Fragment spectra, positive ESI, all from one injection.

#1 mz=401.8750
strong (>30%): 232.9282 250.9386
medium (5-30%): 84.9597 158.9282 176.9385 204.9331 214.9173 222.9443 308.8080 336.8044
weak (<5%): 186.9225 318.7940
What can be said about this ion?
Likely inorganic or metal-containing ion. (p = 0.80). Eluted at 720 s.

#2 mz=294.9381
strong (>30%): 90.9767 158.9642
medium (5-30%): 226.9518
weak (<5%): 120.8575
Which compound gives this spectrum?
Likely inorganic or metal-containing ion. (p = 0.80). Eluted at 640 s.

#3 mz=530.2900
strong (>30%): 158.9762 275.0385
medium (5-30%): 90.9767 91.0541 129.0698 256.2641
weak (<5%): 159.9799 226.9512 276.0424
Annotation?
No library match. No formula scored well. Fragments with one fitting formula: 129.0698 C10H9+, 91.0541 C7H7+. Eluted at 581 s.

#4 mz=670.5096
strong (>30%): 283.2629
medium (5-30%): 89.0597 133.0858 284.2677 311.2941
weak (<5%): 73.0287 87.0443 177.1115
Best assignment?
[M+NH4]+ of C34H68O11; probably CCCCCCCCCCCCCCCC(=O)OCCOCCOCCOCCOCCOCCOCCOCCOCCO or a near isomer. Likely class: Fatty Acyls. (p = 0.73). Eluted at 476 s.
Possible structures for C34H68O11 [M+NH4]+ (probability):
- 73% CCCCCCCCCCCCCCCC(=O)OCCOCCOCCOCCOCCOCCOCCOCCOCCO
- 27% something else
Peak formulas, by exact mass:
- 89.0597: C4H9O2+
- 133.0858: C6H13O3+
- 283.2629: C18H35O2+
- 311.2941: C20H39O2+

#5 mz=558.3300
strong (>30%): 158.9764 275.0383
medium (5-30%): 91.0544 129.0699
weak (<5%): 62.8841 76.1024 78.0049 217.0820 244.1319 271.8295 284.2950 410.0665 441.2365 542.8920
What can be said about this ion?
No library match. No formula scored well. Fragments with one fitting formula: 129.0699 C10H9+, 91.0544 C7H7+. Eluted at 616 s.

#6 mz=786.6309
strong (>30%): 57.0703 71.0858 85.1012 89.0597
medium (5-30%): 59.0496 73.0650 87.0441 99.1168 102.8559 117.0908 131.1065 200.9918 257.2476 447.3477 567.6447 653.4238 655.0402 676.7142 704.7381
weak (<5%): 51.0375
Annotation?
C41H88NO12+; most likely C41H84O12 as [M+NH4]+. No structure assigned. Likely class: Organooxygen compounds. (p = 0.90). Eluted at 514 s.
Possible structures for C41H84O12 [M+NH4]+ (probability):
- 9% CCCCCCCCCCCCOCC(C)OCC(C)OCC(C)OCC(C)OCC(C)OCC(C)OCC(C)OCCOCCOCCOCCO (in silico)
- 7% CCCCCCCCCCCCCCOCC(C)OCC(C)OCC(C)OCC(C)OCC(C)OCCOCCOCCOCCOCCOCCO
- 7% CCCCCCCCCCCCCOCC(C)OCC(C)OCC(C)OCC(C)OCC(C)OCC(C)OCCOCCOCCOCCOCCO
- 77% something else
Peak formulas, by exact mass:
- 57.0703: C4H9+
- 59.0496: C3H7O+
- 71.0858: C5H11+
- 73.0650: C4H9O+
- 85.1012: C6H13+
- 87.0441: C4H7O2+
- 99.1168: C7H15+
- 117.0908: C6H13O2+
- 131.1065: C7H15O2+
- 257.2476: C16H33O2+

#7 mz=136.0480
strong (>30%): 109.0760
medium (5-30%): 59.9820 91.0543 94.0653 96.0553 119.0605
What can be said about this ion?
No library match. No formula scored well. Fragments with one fitting formula: 96.0553 C4H6N3+. Eluted at 705 s.

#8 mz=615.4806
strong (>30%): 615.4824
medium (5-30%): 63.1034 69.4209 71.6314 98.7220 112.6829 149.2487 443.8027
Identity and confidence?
The ion is C33H68NaO8+. Another ion of the same compound would help confirm this. Eluted at 536 s.

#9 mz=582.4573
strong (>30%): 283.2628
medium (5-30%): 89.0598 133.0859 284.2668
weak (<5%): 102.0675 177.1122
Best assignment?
[M+NH4]+ of C30H60O9; probably CCCCCCCCCCCCCCCC(=O)OCCOCCOCCOCCOCCOCCOCCO or a near isomer. Likely class: Fatty Acyls. (p = 0.73). Eluted at 480 s.
Possible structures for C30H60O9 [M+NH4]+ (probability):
- 73% CCCCCCCCCCCCCCCC(=O)OCCOCCOCCOCCOCCOCCOCCO
- 27% something else
Peak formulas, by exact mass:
- 89.0598: C4H9O2+
- 133.0859: C6H13O3+
- 283.2628: C18H35O2+

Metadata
Organism or sample type: Homo sapiens
MS platform: Q Exactive
Preparation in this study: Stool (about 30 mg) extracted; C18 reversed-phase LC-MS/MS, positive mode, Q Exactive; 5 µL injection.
This injection: material: feces; method: C18 reversed-phase, positive mode, Q Exactive; clinical group: inflammatory bowel disease
Data set: SEED - Hyperbaric
